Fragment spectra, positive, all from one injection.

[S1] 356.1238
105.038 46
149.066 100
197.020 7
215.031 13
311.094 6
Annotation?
Ranked ion formulas (unconfirmed): C16H20F2N3O2S+ (97% of fragment height). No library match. Retention 6.1 min.

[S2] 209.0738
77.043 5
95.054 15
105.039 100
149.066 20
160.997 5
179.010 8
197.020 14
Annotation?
The ion at 105.039 would be the monomer if this is a proton-bound dimer. Ranked ion formulas (unconfirmed): C10H13N2OS+ (36% of fragment height). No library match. Retention 6.6 min.

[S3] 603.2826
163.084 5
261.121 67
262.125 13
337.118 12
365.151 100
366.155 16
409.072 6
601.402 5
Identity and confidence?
No confident formula. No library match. Retention 6.7 min.

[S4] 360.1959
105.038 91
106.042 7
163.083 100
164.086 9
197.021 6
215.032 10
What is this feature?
Ranked ion formulas (unconfirmed): C16H30N3O4S+ (84% of fragment height). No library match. Retention 6.8 min.

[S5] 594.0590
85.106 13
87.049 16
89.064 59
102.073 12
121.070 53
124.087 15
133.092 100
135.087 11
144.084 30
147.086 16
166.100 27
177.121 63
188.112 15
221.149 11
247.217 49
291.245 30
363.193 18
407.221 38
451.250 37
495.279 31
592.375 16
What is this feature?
Ranked ion formulas (unconfirmed): C28H15F3N3O7S+ (58% of fragment height). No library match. Retention 6.9 min.

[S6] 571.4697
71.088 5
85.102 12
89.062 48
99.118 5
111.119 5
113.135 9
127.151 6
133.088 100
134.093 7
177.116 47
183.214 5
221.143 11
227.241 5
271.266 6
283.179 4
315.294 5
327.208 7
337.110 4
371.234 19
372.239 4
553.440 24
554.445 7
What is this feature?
Small ions: 99.118 C7H15+, 89.062 C4H9O2+, 85.102 C6H13+. Possible markers: 89.062 (polyethylene glycol unit). No confident formula. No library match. Retention 7.4 min.

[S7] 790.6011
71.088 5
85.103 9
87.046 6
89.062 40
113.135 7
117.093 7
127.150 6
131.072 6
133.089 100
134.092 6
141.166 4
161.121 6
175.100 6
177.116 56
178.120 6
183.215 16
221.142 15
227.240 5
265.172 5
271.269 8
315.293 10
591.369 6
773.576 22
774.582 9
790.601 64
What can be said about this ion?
Losses from the precursor: NH3 to 773.576. Small ions: 113.135 C8H17+, 89.062 C4H9O2+, 87.046 C4H7O2+, 85.103 C6H13+. Possible markers: 89.062 (polyethylene glycol unit). No confident formula. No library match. Retention 7.4 min.

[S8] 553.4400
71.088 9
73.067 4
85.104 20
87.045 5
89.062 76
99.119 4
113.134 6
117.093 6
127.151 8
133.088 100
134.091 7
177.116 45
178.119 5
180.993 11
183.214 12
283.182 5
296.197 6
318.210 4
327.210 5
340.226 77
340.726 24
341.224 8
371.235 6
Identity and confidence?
Best ion formula, uncertain: C28H61N2O8+. This ion alone may not settle the call. Some main peaks are unassigned, so the spectrum may be mixed. Retention 7.5 min.

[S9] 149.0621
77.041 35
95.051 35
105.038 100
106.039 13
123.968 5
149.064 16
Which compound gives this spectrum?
Small ions: 95.051 C6H7O+. Ranked ion formulas (unconfirmed): C6H13O2S+ (78% of fragment height). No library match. Retention 7.6 min.

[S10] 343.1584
105.035 100 C7H5O+
106.037 12
163.077 99 C10H11O2+
164.081 9
Identity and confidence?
Tentatively Di(propylene glycol) dibenzoate, CC(COCC(C)OC(=O)c1ccccc1)OC(=O)c1ccccc1 (C20H22O5, [M+H]+). Class: Benzene and substituted derivatives. Estimated probability 0.61. Retention 8.0 min.
Chance of each structure for C20H22O5 [M+H]+: Di(propylene glycol) dibenzoate, CC(COCC(C)OC(=O)c1ccccc1)OC(=O)c1ccccc1, p=61% | 2-(2-benzoyloxypropoxy)propyl benzoate, CC(COC(=O)c1ccccc1)OCC(C)OC(=O)c1ccccc1, p=11% | 3-(3-benzoyloxypropoxy)propyl benzoate, O=C(OCCCOCCCOC(=O)c1ccccc1)c1ccccc1, p=10% | 2-(1-benzoyloxypropan-2-yloxy)propyl benzoate, CC(COC(=O)c1ccccc1)OC(C)COC(=O)c1ccccc1, p=9% | other, p=9%

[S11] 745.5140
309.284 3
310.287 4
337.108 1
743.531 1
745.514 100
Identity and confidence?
Best ion formula, uncertain: C38H74NaO12+. This ion alone may not settle the call. Retention 8.5 min.

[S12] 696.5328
89.063 4
133.088 8
309.282 100 C20H37O2+
310.284 21
337.109 15
338.104 6
355.284 4 C21H39O4+
365.140 5
693.467 7
696.533 7 C36H74NO11+ precursor
What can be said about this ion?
Tentatively CCCCCCCCC=CCCCCCCCC(=O)OCCOCCOCCOCCOCCOCCOCCOCCOCCO or a related isomer (C36H70O11, [M+NH4]+). Estimated probability 0.54. Retention 8.5 min.
Chance of each structure for C36H70O11 [M+NH4]+: CCCCCCCCC=CCCCCCCCC(=O)OCCOCCOCCOCCOCCOCCOCCOCCOCCO, p=54% | other, p=46%

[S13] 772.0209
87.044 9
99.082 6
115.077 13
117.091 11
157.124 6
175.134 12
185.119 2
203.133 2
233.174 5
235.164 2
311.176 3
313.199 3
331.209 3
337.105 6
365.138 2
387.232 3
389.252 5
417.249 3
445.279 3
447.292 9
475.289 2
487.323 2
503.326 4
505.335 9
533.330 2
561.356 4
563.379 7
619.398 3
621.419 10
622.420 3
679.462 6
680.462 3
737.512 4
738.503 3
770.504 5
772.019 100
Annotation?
Small ions: 157.124 C9H17O2+, 87.044 C4H7O2+. No confident formula. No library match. Retention 9.8 min.

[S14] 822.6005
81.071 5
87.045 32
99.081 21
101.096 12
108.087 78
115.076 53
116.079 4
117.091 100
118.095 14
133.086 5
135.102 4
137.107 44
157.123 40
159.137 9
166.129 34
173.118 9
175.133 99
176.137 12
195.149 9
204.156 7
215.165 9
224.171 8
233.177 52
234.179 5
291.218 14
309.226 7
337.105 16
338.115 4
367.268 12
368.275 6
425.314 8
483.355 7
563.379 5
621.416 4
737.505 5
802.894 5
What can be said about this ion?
Small ions: 87.045 C4H7O2+, 81.071 C6H9+. No confident formula. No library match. Retention 10.1 min.

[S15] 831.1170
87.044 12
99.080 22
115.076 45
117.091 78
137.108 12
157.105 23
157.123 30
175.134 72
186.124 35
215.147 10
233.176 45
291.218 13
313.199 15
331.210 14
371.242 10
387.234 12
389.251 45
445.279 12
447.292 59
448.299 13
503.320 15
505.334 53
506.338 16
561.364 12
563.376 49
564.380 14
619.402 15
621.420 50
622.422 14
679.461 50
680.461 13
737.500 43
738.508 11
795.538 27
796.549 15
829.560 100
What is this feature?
Small ions: 137.108 C8H13N2+, 87.044 C4H7O2+. No confident formula. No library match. Retention 10.1 min.

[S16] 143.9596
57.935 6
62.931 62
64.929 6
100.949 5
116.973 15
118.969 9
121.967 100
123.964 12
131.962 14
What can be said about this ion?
Likely inorganic or metal-containing ion. Estimated probability 0.80. Retention 12.1 min.

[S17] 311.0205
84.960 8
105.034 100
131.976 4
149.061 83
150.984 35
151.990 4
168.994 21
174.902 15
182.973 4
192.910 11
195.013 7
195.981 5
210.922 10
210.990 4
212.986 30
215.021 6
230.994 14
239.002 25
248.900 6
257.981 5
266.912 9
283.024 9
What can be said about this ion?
Ranked ion formulas (unconfirmed): C11H12NaO7S+ (77% of fragment height). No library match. Retention 12.5 min.

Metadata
Species: Homo sapiens
Mass spectrometer: maXis
Preparation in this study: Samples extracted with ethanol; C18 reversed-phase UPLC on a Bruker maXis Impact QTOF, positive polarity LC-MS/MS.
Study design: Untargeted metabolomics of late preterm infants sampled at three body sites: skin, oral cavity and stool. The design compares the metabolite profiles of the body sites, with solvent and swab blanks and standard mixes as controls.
Method: C18 RP-UPLC maXis Impact positive mode
Clinical group: healthy late preterm infant
Material: oral cavity swab
